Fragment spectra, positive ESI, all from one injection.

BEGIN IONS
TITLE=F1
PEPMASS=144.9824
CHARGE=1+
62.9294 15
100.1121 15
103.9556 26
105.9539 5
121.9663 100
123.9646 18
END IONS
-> Likely inorganic or metal-containing ion. (p = 0.80). It comes off at 257 s.

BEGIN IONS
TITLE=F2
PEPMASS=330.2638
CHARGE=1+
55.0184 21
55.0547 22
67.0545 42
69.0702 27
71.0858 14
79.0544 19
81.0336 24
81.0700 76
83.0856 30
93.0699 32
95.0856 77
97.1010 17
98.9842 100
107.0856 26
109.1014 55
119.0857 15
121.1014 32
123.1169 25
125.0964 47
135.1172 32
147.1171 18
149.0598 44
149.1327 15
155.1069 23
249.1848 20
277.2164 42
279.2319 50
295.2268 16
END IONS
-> C18H36NO4+; most likely C18H32O4 as [M+NH4]+. No structure assigned. (p = 0.94). It comes off at 284 s.
Assigned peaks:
  55.0184 C3H3O+
  55.0547 C4H7+
  67.0545 C5H7+
  69.0702 C5H9+
  71.0858 C5H11+
  79.0544 C6H7+
  81.0336 C5H5O+
  81.0700 C6H9+
  83.0856 C6H11+
  93.0699 C7H9+
  95.0856 C7H11+
  97.1010 C7H13+
  107.0856 C8H11+
  109.1014 C8H13+
  119.0857 C9H11+
  121.1014 C9H13+
  123.1169 C9H15+
  125.0964 C8H13O+
  135.1172 C10H15+
  147.1171 C11H15+
  149.0598 C9H9O2+
  149.1327 C11H17+
  155.1069 C9H15O2+
  249.1848 C16H25O2+
  277.2164 C18H29O2+
  295.2268 C18H31O3+

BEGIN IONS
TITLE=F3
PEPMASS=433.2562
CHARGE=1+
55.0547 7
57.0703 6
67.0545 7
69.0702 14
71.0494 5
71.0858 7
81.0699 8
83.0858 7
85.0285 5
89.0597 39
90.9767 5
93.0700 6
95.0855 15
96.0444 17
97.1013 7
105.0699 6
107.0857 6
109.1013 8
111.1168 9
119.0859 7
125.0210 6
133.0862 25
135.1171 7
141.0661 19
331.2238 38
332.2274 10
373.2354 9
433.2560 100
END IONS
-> Best ion formula, uncertain: C23H38NaO6+. (p = 0.57). It comes off at 280 s.
Assigned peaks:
  55.0547 C4H7+
  57.0703 C4H9+
  67.0545 C5H7+
  69.0702 C5H9+
  71.0494 C4H7O+
  71.0858 C5H11+
  81.0699 C6H9+
  83.0858 C6H11+
  85.0285 C4H5O2+
  93.0700 C7H9+
  95.0855 C7H11+
  97.1013 C7H13+
  105.0699 C8H9+
  107.0857 C8H11+
  109.1013 C8H13+
  111.1168 C8H15+
  119.0859 C9H11+
  125.0210 C4H6NaO3+
  135.1171 C10H15+
  331.2238 C19H32NaO3+
  373.2354 C21H34NaO4+
  433.2560 C23H38NaO6+ (precursor)

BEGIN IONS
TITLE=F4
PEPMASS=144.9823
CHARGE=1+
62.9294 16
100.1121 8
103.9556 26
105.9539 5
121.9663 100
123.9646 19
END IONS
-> Likely inorganic or metal-containing ion. (p = 0.80). It comes off at 290 s.

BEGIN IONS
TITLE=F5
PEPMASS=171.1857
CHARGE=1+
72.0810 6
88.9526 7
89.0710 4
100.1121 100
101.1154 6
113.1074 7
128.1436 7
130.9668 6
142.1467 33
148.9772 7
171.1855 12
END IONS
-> C10H23N2+; most likely C10H22N2 as [M+H]+. No structure assigned. (p = 0.88). It comes off at 261 s.
Assigned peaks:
  72.0810 C4H10N+
  100.1121 C6H14N+
  113.1074 C6H13N2+
  128.1436 C8H18N+
  171.1855 C10H23N2+ (precursor)
Ranked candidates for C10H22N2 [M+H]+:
  N,N,N',N'-tetraethylethene-1,2-diamine, CCN(C=CN(CC)CC)CC 17%
  something else 83%

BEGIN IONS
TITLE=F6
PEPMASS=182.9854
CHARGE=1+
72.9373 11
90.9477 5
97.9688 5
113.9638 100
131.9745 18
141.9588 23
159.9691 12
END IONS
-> Likely inorganic or metal-containing ion. (p = 0.80). It comes off at 280 s.

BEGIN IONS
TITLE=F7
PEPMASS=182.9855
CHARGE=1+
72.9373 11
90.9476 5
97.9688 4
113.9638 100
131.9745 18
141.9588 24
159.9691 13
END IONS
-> Likely inorganic or metal-containing ion. (p = 0.80). It comes off at 258 s.

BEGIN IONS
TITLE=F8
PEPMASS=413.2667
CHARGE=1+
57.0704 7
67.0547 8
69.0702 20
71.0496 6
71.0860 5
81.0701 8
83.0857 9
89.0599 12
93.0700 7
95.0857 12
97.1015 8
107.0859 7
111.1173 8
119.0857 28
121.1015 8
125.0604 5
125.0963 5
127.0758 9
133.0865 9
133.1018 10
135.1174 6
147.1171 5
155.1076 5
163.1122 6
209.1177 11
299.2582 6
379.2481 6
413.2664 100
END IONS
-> C24H38NaO4+; most likely C24H38O4 as [M+Na]+. No structure assigned. A better scan would help confirm this. (p = 0.73). It comes off at 271 s.
Assigned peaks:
  57.0704 C4H9+
  67.0547 C5H7+
  69.0702 C5H9+
  71.0496 C4H7O+
  71.0860 C5H11+
  81.0701 C6H9+
  83.0857 C6H11+
  93.0700 C7H9+
  95.0857 C7H11+
  97.1015 C7H13+
  107.0859 C8H11+
  111.1173 C8H15+
  119.0857 C9H11+
  121.1015 C9H13+
  125.0604 C7H9O2+
  125.0963 C8H13O+
  127.0758 C7H11O2+
  133.1018 C10H13+
  135.1174 C10H15+
  147.1171 C11H15+
  155.1076 C9H15O2+
  163.1122 C11H15O+
  209.1177 C12H17O3+
  299.2582 C18H35O3+
  413.2664 C24H38NaO4+ (precursor)
Ranked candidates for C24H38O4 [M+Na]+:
  antroquinonol, COC1=C(OC)C(O)C(CC=C(C)CCC=C(C)CCC=C(C)C)C(C)C1=O 6%
  CCCC=CC=CC=CCCCCCCCC1(C)CC2(C)OC(=O)CC2OO1 4%
  something else 90%

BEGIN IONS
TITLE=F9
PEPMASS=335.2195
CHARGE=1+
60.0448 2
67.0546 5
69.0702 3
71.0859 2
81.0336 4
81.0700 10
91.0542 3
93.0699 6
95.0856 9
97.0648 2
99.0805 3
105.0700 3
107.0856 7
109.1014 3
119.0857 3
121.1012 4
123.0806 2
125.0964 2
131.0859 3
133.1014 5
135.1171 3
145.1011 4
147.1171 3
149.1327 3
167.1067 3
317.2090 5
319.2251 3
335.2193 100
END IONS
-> Best ion formula, uncertain: C18H32NaO4+. (p = 0.68). It comes off at 262 s.
Assigned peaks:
  67.0546 C5H7+
  69.0702 C5H9+
  71.0859 C5H11+
  81.0336 C5H5O+
  81.0700 C6H9+
  91.0542 C7H7+
  93.0699 C7H9+
  95.0856 C7H11+
  97.0648 C6H9O+
  99.0805 C6H11O+
  105.0700 C8H9+
  107.0856 C8H11+
  109.1014 C8H13+
  119.0857 C9H11+
  121.1012 C9H13+
  123.0806 C8H11O+
  125.0964 C8H13O+
  131.0859 C10H11+
  133.1014 C10H13+
  135.1171 C10H15+
  145.1011 C11H13+
  147.1171 C11H15+
  149.1327 C11H17+
  167.1067 C10H15O2+
  317.2090 C18H30NaO3+
  335.2193 C18H32NaO4+ (precursor)

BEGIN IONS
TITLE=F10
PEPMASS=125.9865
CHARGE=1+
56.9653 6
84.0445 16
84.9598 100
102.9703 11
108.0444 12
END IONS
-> Likely calcium adduct ion: CaC3H4NO2+. (p = 0.65). It comes off at 272 s.

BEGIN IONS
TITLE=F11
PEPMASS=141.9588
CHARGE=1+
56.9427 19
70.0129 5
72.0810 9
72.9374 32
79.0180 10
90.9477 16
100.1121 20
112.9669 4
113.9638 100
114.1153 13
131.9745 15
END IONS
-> Likely inorganic or metal-containing ion. (p = 0.80). It comes off at 284 s.

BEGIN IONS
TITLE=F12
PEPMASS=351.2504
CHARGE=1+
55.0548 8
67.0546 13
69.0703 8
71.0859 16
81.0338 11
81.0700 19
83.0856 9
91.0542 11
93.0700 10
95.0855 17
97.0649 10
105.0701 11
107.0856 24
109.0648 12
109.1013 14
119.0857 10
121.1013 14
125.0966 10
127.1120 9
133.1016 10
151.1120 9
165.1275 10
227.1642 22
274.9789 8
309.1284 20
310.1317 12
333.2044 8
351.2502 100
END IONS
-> Low-mass fragments fit 151.1120 C10H15O+, 133.1016 C10H13+, 127.1120 C8H15O+, 125.0966 C8H13O+, 121.1013 C9H13+, 119.0857 C9H11+, 109.1013 C8H13+, 109.0648 C7H9O+, 107.0856 C8H11+, 105.0701 C8H9+, 97.0649 C6H9O+, 95.0855 C7H11+, 93.0700 C7H9+, 91.0542 C7H7+, 83.0856 C6H11+, 81.0700 C6H9+, 81.0338 C5H5O+, 71.0859 C5H11+, 69.0703 C5H9+, 67.0546 C5H7+, 55.0548 C4H7+. Possible markers: 91.0542 (benzyl or tropylium). It comes off at 276 s.

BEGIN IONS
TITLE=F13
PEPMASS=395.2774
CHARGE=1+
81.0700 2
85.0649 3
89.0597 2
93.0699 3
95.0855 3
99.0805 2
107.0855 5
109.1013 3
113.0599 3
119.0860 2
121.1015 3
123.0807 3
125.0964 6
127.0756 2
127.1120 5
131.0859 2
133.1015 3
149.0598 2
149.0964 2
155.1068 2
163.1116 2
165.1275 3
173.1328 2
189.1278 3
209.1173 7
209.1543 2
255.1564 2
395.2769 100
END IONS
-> Low-mass fragments fit 173.1328 C13H17+, 165.1275 C11H17O+, 163.1116 C11H15O+, 155.1068 C9H15O2+, 149.0964 C10H13O+, 133.1015 C10H13+, 131.0859 C10H11+, 127.1120 C8H15O+, 127.0756 C7H11O2+, 125.0964 C8H13O+, 123.0807 C8H11O+, 121.1015 C9H13+, 119.0860 C9H11+, 113.0599 C6H9O2+, 109.1013 C8H13+, 107.0855 C8H11+, 99.0805 C6H11O+, 95.0855 C7H11+, 93.0699 C7H9+, 89.0597 C4H9O2+, 85.0649 C5H9O+, 81.0700 C6H9+. Possible markers: 89.0597 (polyethylene glycol unit). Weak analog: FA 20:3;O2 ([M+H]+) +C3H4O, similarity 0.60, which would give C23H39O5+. It comes off at 257 s.

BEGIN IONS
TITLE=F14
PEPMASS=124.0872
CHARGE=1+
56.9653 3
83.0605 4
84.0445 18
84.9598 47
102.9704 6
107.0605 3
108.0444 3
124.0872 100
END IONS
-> Best ion formula, uncertain: C6H10N3+. This spectrum alone may not be enough to confirm it. It comes off at 266 s.

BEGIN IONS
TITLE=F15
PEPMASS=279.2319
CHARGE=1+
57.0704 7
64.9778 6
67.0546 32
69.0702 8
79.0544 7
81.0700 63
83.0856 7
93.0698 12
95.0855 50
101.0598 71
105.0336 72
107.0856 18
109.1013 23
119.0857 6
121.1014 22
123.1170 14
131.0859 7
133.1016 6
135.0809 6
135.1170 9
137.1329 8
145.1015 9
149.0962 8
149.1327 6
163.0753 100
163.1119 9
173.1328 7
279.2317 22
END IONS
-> Composition C18H31O2+; not identified further. (p = 0.98). It comes off at 283 s.
Assigned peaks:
  57.0704 C4H9+
  67.0546 C5H7+
  69.0702 C5H9+
  79.0544 C6H7+
  81.0700 C6H9+
  83.0856 C6H11+
  93.0698 C7H9+
  95.0855 C7H11+
  101.0598 C5H9O2+
  105.0336 C7H5O+
  107.0856 C8H11+
  109.1013 C8H13+
  119.0857 C9H11+
  121.1014 C9H13+
  123.1170 C9H15+
  131.0859 C10H11+
  133.1016 C10H13+
  135.0809 C9H11O+
  135.1170 C10H15+
  137.1329 C10H17+
  145.1015 C11H13+
  149.0962 C10H13O+
  149.1327 C11H17+
  163.1119 C11H15O+
  279.2317 C18H31O2+ (precursor)

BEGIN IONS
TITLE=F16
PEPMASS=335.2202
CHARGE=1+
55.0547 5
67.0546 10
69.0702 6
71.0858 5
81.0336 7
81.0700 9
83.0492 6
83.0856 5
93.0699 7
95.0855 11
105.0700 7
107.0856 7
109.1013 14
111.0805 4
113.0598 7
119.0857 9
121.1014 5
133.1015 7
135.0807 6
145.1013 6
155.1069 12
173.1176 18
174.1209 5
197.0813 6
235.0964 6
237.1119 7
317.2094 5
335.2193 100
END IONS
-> C18H32NaO4+; most likely C18H32O4 as [M+Na]+. No structure assigned. (p = 0.72). It comes off at 274 s.
Assigned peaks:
  55.0547 C4H7+
  67.0546 C5H7+
  69.0702 C5H9+
  71.0858 C5H11+
  81.0336 C5H5O+
  81.0700 C6H9+
  83.0492 C5H7O+
  83.0856 C6H11+
  93.0699 C7H9+
  95.0855 C7H11+
  105.0700 C8H9+
  107.0856 C8H11+
  109.1013 C8H13+
  111.0805 C7H11O+
  113.0598 C6H9O2+
  119.0857 C9H11+
  121.1014 C9H13+
  133.1015 C10H13+
  135.0807 C9H11O+
  145.1013 C11H13+
  155.1069 C9H15O2+
  173.1176 C9H17O3+
  317.2094 C18H30NaO3+
  335.2193 C18H32NaO4+ (precursor)

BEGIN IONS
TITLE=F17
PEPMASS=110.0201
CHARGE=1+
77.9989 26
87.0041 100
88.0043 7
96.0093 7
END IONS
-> Likely magnesium adduct ion: MgC2H4N3O+. A better scan would help confirm this. (p = 0.89). It comes off at 267 s.

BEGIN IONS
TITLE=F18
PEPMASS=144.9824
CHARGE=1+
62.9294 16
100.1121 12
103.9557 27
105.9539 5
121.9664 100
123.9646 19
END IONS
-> Likely inorganic or metal-containing ion. (p = 0.80). It comes off at 269 s.

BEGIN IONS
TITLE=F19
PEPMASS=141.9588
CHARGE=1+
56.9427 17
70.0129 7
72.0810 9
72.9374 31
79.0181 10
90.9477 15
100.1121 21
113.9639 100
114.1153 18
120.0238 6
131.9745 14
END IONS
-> Likely inorganic or metal-containing ion. (p = 0.80). It comes off at 272 s.

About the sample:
Organism: Homo sapiens
Mass spectrometer: Q Exactive
Study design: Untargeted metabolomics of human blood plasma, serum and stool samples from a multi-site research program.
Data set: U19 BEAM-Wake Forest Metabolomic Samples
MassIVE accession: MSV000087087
